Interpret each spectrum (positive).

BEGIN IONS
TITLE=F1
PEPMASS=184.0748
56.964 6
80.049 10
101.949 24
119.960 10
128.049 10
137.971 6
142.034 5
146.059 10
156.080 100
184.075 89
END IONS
[M+H-H2O]+ of C12H11NO2; best candidate, uncertain: 3-quinolin-2-ylpropanoic acid, O=C(O)CCc1ccc2ccccc2n1. (p = 0.63). It comes off at 401 s.
Structure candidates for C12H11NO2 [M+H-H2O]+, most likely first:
- 3-quinolin-2-ylpropanoic acid, O=C(O)CCc1ccc2ccccc2n1 (63%)
- 2-hydroxy-3-quinolin-2-ylpropanal, O=CC(O)Cc1ccc2ccccc2n1 (3%)
- none of these (34%)
Assigned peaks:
- m/z 184.075 C12H10NO+ (precursor)
- m/z 156.080 C11H10N+ (CO lost)
- m/z 146.059 C9H8NO+ (C3H2 lost)
- m/z 128.049 C9H6N+ (C3H4O lost)
- m/z 80.049 C5H6N+

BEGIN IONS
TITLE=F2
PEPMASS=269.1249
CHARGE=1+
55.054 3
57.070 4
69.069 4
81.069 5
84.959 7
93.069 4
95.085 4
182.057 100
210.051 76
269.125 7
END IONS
[M+Na]+ of C14H18N2O2, probably Hypaphorine, C[N+](C)(C)C(Cc1c[nH]c2ccccc12)C(=O)O. (p = 0.78). It comes off at 404 s.
Structure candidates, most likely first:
- Hypaphorine, C[N+](C)(C)C(Cc1c[nH]c2ccccc12)C(=O)O as [M+Na]+ (78%)
- 3-(1H-indol-3-yl)-2-(propylamino)propanoic acid, CCCNC(Cc1c[nH]c2ccccc12)C(=O)O as [M+Na]+ (7%)
- none of these (15%)
Assigned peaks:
- m/z 269.125 C14H18N2NaO2+ (precursor)
- m/z 210.051 C11H9NNaO2+ (C3H9N lost)
- m/z 182.057 C10H9NNaO+ (C4H9NO lost)
- m/z 93.069 C7H9+
- m/z 81.069 C6H9+
- m/z 69.069 C5H9+
- m/z 57.070 C4H9+

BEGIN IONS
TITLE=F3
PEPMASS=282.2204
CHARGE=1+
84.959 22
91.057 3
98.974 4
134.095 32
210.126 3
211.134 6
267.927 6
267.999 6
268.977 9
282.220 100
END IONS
Composition C20H28N+; not identified further. It comes off at 401 s.

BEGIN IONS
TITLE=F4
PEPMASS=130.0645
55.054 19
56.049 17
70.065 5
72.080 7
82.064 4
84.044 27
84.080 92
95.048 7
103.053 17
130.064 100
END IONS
Tentative composition C9H8N+. It comes off at 404 s.

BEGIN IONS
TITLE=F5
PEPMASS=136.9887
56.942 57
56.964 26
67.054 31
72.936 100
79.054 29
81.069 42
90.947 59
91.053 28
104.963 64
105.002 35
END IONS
Reads as iron adduct ion (FeC2H9O3+). (p = 0.97). It comes off at 402 s.

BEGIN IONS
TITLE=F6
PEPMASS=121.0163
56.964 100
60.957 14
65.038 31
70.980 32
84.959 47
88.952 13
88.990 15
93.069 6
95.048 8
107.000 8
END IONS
Reads as calcium adduct ion (CaC2H9O3+). (p = 0.84). It comes off at 402 s.

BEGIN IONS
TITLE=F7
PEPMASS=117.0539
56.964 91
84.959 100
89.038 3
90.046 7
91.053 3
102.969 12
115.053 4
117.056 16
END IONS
Tentative composition C5H9O3+. This spectrum alone may not be enough to confirm it. Some main peaks are unassigned, so the spectrum may be mixed. It comes off at 403 s.

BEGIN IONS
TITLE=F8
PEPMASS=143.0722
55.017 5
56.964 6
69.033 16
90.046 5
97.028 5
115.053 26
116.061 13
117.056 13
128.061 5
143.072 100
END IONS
Precursor loses HCN to 116.061. Small ions: 115.053 C9H7+. It comes off at 405 s.

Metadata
Source: Homo sapiens
Acquired on: Orbitrap Fusion Lumos
Run details: material: plasma (NIST RM 8231 suite); method: C18 HSS T3, positive mode; group: suite 2 material A; extract: cold ethanol protein precipitation
Study: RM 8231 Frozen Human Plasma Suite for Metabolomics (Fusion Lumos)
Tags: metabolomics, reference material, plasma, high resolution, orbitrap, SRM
